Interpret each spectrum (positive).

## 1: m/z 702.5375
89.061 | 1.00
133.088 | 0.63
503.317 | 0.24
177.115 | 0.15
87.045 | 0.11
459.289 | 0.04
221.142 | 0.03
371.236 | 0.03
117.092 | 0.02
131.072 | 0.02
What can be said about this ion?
Ion formula probably C35H76NO12+. Retention time: 595 s.

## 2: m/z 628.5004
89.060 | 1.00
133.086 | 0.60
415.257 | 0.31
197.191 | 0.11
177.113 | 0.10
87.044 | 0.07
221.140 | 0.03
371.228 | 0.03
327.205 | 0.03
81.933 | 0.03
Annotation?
Tentatively CCCCCCCCCCCCCCOCCOCCOCCOCCOCCOCCOCCOCCOCCO or a related isomer (C32H66O10, [M+NH4]+). Retention time: 591 s.
Peak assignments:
m/z 87.044 C4H7O2+
m/z 89.060 C4H9O2+
m/z 197.191 C13H25O+
Chance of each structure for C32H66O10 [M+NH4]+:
0.65 CCCCCCCCCCCCCCOCCOCCOCCOCCOCCOCCOCCOCCOCCO
0.35 none of these

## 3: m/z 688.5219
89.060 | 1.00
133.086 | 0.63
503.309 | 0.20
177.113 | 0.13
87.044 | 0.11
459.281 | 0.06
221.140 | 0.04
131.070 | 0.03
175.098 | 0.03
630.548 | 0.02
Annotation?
C34H74NO12+; most likely C34H70O12 as [M+NH4]+. No structure assigned. Retention time: 596 s.
Peak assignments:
m/z 87.044 C4H7O2+
m/z 89.060 C4H9O2+
m/z 459.281 C20H43O11+
Chance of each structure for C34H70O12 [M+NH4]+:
0.36 CCCCCCCCCCCCOCCOCCOCCOCCOCCOCCOCCOCCOCCOCCOCCO
0.04 CCCCCCCCCCC(C)OCCOCCOCCOCCOCCOCCOCCOCCOCCOCCOCCO (in silico)
0.60 none of these

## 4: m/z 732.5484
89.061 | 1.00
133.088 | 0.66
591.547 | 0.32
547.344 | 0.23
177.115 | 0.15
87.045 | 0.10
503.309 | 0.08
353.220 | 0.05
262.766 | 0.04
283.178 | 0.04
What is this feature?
Ion formula probably C36H78NO13+. A better scan would help confirm this. Retention time: 588 s.

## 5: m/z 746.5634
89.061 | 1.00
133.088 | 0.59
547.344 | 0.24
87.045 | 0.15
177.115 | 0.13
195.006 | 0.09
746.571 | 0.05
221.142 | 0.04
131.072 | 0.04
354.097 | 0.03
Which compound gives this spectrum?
Ion formula probably C37H80NO13+. A better scan would help confirm this. Retention time: 591 s.

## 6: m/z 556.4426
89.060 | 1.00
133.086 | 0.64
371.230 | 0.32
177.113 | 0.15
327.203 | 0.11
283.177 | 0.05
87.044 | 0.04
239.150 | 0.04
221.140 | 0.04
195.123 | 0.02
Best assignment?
[M+NH4]+ of C28H58O9; probably Octaethylene glycol monododecyl ether, CCCCCCCCCCCCOCCOCCOCCOCCOCCOCCOCCOCCO or a near isomer. Retention time: 586 s.
Peak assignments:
m/z 87.044 C4H7O2+
m/z 89.060 C4H9O2+
Chance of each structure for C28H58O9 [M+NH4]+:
0.71 Octaethylene glycol monododecyl ether, CCCCCCCCCCCCOCCOCCOCCOCCOCCOCCOCCOCCO
0.29 none of these

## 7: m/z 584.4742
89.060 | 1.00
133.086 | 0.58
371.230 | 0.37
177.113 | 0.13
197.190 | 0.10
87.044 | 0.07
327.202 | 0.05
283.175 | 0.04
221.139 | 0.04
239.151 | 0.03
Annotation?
Tentatively CCCCCCCCCCCCCCOCCOCCOCCOCCOCCOCCOCCOCCO or a related isomer (C30H62O9, [M+NH4]+). Retention time: 591 s.
Peak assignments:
m/z 87.044 C4H7O2+
m/z 89.060 C4H9O2+
m/z 197.190 C13H25O+
m/z 327.202 C14H31O8+
Chance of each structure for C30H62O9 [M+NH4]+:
0.59 CCCCCCCCCCCCCCOCCOCCOCCOCCOCCOCCOCCOCCO
0.41 none of these

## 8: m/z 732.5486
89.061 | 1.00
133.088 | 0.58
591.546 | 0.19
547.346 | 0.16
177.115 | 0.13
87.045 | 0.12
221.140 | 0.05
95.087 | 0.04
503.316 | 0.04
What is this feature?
Ion formula probably C36H78NO13+. A better scan would help confirm this. Retention time: 594 s.

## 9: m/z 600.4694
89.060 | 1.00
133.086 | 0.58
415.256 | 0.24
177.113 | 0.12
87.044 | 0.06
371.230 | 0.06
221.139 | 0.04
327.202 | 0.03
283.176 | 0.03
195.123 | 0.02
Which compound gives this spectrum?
[M+NH4]+ of C30H62O10; probably Polidocanol, CCCCCCCCCCCCOCCOCCOCCOCCOCCOCCOCCOCCOCCO or a near isomer. Class: Organooxygen compounds. Retention time: 597 s.
Peak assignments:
m/z 87.044 C4H7O2+
m/z 89.060 C4H9O2+
Chance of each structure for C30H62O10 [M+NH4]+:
0.86 Polidocanol, CCCCCCCCCCCCOCCOCCOCCOCCOCCOCCOCCOCCOCCO
0.14 none of these

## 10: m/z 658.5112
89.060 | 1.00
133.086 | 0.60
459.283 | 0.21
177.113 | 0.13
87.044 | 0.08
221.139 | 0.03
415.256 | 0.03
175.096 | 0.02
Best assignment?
C33H72NO11+; most likely C33H68O11 as [M+NH4]+. No structure assigned. Retention time: 599 s.
Peak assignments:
m/z 87.044 C4H7O2+
m/z 89.060 C4H9O2+
Chance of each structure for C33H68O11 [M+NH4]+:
0.23 C13-Alcohol-10-ethoxylate, CCCCCCCCCCCCCOCCOCCOCCOCCOCCOCCOCCOCCOCCOCCO
0.20 CCCCCCCCCCCC(C)OCCOCCOCCOCCOCCOCCOCCOCCOCCOCCO
0.05 CC(C)CCCCCCCCCCOCCOCCOCCOCCOCCOCCOCCOCCOCCOCCO
0.52 none of these

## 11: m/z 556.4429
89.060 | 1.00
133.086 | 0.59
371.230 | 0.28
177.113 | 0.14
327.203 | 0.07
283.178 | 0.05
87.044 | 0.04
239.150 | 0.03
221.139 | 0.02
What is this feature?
[M+NH4]+ of C28H58O9; probably Octaethylene glycol monododecyl ether, CCCCCCCCCCCCOCCOCCOCCOCCOCCOCCOCCOCCO or a near isomer. Class: Organooxygen compounds. Retention time: 593 s.
Peak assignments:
m/z 89.060 C4H9O2+
Chance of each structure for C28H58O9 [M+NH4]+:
0.71 Octaethylene glycol monododecyl ether, CCCCCCCCCCCCOCCOCCOCCOCCOCCOCCOCCOCCO
0.29 none of these

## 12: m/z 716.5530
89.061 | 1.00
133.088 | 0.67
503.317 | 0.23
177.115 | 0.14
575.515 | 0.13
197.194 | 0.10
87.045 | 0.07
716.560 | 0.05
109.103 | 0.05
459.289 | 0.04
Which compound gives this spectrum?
Ion formula probably C36H78NO12+. A better scan would help confirm this. Retention time: 592 s.

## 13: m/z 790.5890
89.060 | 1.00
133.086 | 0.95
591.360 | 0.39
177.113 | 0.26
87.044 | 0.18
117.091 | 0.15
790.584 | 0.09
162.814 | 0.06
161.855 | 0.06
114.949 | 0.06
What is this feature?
C39H84NO14+; most likely C39H80O14 as [M+NH4]+. No structure assigned. Class: Organooxygen compounds. Retention time: 590 s.
Peak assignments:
m/z 87.044 C4H7O2+
m/z 89.060 C4H9O2+
m/z 117.091 C6H13O2+
m/z 591.360 C26H55O14+
m/z 790.584 C39H84NO14+ (precursor)
Chance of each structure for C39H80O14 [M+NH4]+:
0.30 CCCCCCCCCCCCCOCCOCCOCCOCCOCCOCCOCCOCCOCCOCCOCCOCCOCCO
0.04 CCCCCCCCCCCC(C)OCCOCCOCCOCCOCCOCCOCCOCCOCCOCCOCCOCCOCCO (in silico)
0.04 CC(C)CCCCCCCCCCOCCOCCOCCOCCOCCOCCOCCOCCOCCOCCOCCOCCOCCO
0.62 none of these

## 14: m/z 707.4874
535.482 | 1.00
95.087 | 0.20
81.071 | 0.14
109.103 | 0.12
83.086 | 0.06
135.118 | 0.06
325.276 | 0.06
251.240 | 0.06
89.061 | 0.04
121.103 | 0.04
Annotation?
Composition C37H72O10P+; not identified further. Another ion of the same compound would help confirm this. Retention time: 589 s.

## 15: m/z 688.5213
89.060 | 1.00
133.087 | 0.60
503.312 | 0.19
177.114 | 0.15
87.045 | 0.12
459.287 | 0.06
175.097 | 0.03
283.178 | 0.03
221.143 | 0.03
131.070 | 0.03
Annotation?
Tentatively CCCCCCCCCCCCOCCOCCOCCOCCOCCOCCOCCOCCOCCOCCOCCO or a related isomer (C34H70O12, [M+NH4]+). A better scan would help confirm this. Retention time: 588 s.
Peak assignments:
m/z 87.045 C4H7O2+
m/z 89.060 C4H9O2+
Chance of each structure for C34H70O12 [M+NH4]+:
0.54 CCCCCCCCCCCCOCCOCCOCCOCCOCCOCCOCCOCCOCCOCCOCCO
0.46 none of these

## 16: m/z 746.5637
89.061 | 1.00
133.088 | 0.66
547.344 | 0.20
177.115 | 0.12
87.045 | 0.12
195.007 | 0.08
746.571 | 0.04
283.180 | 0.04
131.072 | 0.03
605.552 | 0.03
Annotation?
Ion formula probably C37H80NO13+. A better scan would help confirm this. Retention time: 594 s.

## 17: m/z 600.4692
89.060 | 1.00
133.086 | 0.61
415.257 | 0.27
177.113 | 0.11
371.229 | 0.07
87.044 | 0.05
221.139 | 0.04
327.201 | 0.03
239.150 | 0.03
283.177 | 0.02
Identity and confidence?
[M+NH4]+ of C30H62O10; probably Polidocanol, CCCCCCCCCCCCOCCOCCOCCOCCOCCOCCOCCOCCOCCO or a near isomer. Retention time: 592 s.
Peak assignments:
m/z 87.044 C4H7O2+
m/z 89.060 C4H9O2+
Chance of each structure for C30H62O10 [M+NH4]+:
0.86 Polidocanol, CCCCCCCCCCCCOCCOCCOCCOCCOCCOCCOCCOCCOCCO
0.14 none of these

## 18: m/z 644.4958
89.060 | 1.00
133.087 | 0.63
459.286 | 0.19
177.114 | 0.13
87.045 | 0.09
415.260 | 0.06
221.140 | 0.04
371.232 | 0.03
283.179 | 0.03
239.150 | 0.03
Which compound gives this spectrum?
Tentatively CCCCCCCCCCCCOCCOCCOCCOCCOCCOCCOCCOCCOCCOCCO or a related isomer (C32H66O11, [M+NH4]+). A better scan would help confirm this. Retention time: 596 s.
Peak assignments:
m/z 87.045 C4H7O2+
m/z 89.060 C4H9O2+
Chance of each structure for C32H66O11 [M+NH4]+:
0.59 CCCCCCCCCCCCOCCOCCOCCOCCOCCOCCOCCOCCOCCOCCO
0.41 none of these

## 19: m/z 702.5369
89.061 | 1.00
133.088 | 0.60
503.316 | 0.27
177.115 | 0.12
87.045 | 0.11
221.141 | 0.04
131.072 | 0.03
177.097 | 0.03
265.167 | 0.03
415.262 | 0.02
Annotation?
Ion formula probably C35H76NO12+. Retention time: 587 s.

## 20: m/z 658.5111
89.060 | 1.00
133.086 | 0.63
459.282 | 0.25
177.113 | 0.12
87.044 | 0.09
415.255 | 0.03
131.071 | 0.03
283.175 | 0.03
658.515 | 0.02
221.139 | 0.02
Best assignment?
C33H72NO11+; most likely C33H68O11 as [M+NH4]+. No structure assigned. Retention time: 589 s.
Peak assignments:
m/z 87.044 C4H7O2+
m/z 89.060 C4H9O2+
m/z 658.515 C33H72NO11+ (precursor)
Chance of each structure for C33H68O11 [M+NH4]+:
0.23 C13-Alcohol-10-ethoxylate, CCCCCCCCCCCCCOCCOCCOCCOCCOCCOCCOCCOCCOCCOCCO
0.20 CCCCCCCCCCCC(C)OCCOCCOCCOCCOCCOCCOCCOCCOCCOCCO
0.05 CC(C)CCCCCCCCCCOCCOCCOCCOCCOCCOCCOCCOCCOCCOCCO
0.52 none of these

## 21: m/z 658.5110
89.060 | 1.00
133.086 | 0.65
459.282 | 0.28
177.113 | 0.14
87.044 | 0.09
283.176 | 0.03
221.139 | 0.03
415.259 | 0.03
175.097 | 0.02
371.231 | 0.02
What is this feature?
C33H72NO11+; most likely C33H68O11 as [M+NH4]+. No structure assigned. Retention time: 593 s.
Peak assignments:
m/z 87.044 C4H7O2+
m/z 89.060 C4H9O2+
Chance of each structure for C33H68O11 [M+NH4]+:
0.23 C13-Alcohol-10-ethoxylate, CCCCCCCCCCCCCOCCOCCOCCOCCOCCOCCOCCOCCOCCOCCO
0.20 CCCCCCCCCCCC(C)OCCOCCOCCOCCOCCOCCOCCOCCOCCOCCO
0.05 CC(C)CCCCCCCCCCOCCOCCOCCOCCOCCOCCOCCOCCOCCOCCO
0.52 none of these

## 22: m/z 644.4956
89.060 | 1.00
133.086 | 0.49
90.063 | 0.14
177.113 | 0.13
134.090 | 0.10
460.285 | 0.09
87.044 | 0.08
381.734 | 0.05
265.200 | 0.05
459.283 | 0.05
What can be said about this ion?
C32H70NO11+; most likely C32H66O11 as [M+NH4]+. No structure assigned. Retention time: 592 s.
Peak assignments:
m/z 87.044 C4H7O2+
m/z 89.060 C4H9O2+
Chance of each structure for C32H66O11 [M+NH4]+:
0.37 CCCCCCCCCCCCOCCOCCOCCOCCOCCOCCOCCOCCOCCOCCO
0.06 CC(C)CC(C)CC(CC(C)C)OCCOCCOCCOCCOCCOCCOCCOCCOCCOCCO
0.04 CCCCCCCCCCC(C)OCCOCCOCCOCCOCCOCCOCCOCCOCCOCCO (in silico)
0.53 none of these

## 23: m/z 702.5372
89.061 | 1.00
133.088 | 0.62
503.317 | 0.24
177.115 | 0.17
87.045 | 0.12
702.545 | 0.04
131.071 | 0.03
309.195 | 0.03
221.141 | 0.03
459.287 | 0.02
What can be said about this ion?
Ion formula probably C35H76NO12+. Retention time: 591 s.

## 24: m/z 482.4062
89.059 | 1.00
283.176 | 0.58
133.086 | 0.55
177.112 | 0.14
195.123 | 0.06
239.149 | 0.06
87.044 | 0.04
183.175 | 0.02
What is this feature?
C25H56NO7+; most likely C25H52O7 as [M+NH4]+. No structure assigned. Class: Organooxygen compounds. Retention time: 595 s.
Peak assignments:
m/z 195.123 C8H19O5+
m/z 239.149 C10H23O6+
m/z 283.176 C12H27O7+
Chance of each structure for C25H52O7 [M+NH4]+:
0.27 CCCCCCCCCCCCCOCCOCCOCCOCCOCCOCCO
0.08 CCCCCCCCCCCC(C)OCCOCCOCCOCCOCCOCCO (in silico)
0.65 none of these

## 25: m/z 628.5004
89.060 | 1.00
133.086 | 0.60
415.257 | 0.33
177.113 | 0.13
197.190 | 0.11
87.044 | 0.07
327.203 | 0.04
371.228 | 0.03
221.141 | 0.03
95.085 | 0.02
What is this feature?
Tentatively CCCCCCCCCCCCCCOCCOCCOCCOCCOCCOCCOCCOCCOCCO or a related isomer (C32H66O10, [M+NH4]+). Retention time: 587 s.
Peak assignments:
m/z 87.044 C4H7O2+
m/z 89.060 C4H9O2+
m/z 197.190 C13H25O+
Chance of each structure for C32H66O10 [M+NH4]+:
0.65 CCCCCCCCCCCCCCOCCOCCOCCOCCOCCOCCOCCOCCOCCO
0.35 none of these

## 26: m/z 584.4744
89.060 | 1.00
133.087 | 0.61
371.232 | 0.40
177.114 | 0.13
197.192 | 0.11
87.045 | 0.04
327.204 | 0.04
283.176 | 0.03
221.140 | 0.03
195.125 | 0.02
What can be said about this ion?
Tentatively CCCCCCCCCCCCCCOCCOCCOCCOCCOCCOCCOCCOCCO or a related isomer (C30H62O9, [M+NH4]+). A better scan would help confirm this. Retention time: 594 s.
Peak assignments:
m/z 87.045 C4H7O2+
m/z 89.060 C4H9O2+
Chance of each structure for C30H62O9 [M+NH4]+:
0.59 CCCCCCCCCCCCCCOCCOCCOCCOCCOCCOCCOCCOCCO
0.41 none of these

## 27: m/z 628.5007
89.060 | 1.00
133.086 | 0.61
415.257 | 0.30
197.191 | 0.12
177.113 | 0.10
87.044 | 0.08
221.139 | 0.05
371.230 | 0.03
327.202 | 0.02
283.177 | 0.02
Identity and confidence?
Tentatively CCCCCCCCCCCCCCOCCOCCOCCOCCOCCOCCOCCOCCOCCO or a related isomer (C32H66O10, [M+NH4]+). Class: Organooxygen compounds. Retention time: 594 s.
Peak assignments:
m/z 87.044 C4H7O2+
m/z 89.060 C4H9O2+
m/z 197.191 C13H25O+
m/z 221.139 C10H21O5+
Chance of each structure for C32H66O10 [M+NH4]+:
0.65 CCCCCCCCCCCCCCOCCOCCOCCOCCOCCOCCOCCOCCOCCO
0.35 none of these

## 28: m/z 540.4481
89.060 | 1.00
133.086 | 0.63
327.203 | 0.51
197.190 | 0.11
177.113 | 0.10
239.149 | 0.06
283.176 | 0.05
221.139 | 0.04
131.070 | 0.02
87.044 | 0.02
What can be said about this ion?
Tentatively CCCCCCCCCCCCCCOCCOCCOCCOCCOCCOCCOCCO or a related isomer (C28H58O8, [M+NH4]+). Retention time: 592 s.
Peak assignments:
m/z 197.190 C13H25O+
m/z 239.149 C10H23O6+
m/z 283.176 C12H27O7+
Chance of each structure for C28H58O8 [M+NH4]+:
0.60 CCCCCCCCCCCCCCOCCOCCOCCOCCOCCOCCOCCO
0.40 none of these

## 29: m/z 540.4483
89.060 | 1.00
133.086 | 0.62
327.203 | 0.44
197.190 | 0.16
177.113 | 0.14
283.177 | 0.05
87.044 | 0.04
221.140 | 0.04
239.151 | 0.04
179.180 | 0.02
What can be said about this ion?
Tentatively CCCCCCCCCCCCCCOCCOCCOCCOCCOCCOCCOCCO or a related isomer (C28H58O8, [M+NH4]+). Retention time: 596 s.
Peak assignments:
m/z 87.044 C4H7O2+
m/z 197.190 C13H25O+
Chance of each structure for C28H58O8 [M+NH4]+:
0.60 CCCCCCCCCCCCCCOCCOCCOCCOCCOCCOCCOCCO
0.40 none of these

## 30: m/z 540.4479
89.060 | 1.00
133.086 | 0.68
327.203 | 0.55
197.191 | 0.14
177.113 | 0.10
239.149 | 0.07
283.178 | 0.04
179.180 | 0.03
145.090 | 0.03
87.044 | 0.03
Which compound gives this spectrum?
Tentatively CCCCCCCCCCCCCCOCCOCCOCCOCCOCCOCCOCCO or a related isomer (C28H58O8, [M+NH4]+). Retention time: 586 s.
Peak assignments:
m/z 197.191 C13H25O+
m/z 239.149 C10H23O6+
Chance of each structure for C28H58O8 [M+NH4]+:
0.60 CCCCCCCCCCCCCCOCCOCCOCCOCCOCCOCCOCCO
0.40 none of these

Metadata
Acquired on: Orbitrap ID-X
Sample: run type: blank; method: Orbitrap ID-X LC-MS/MS
Data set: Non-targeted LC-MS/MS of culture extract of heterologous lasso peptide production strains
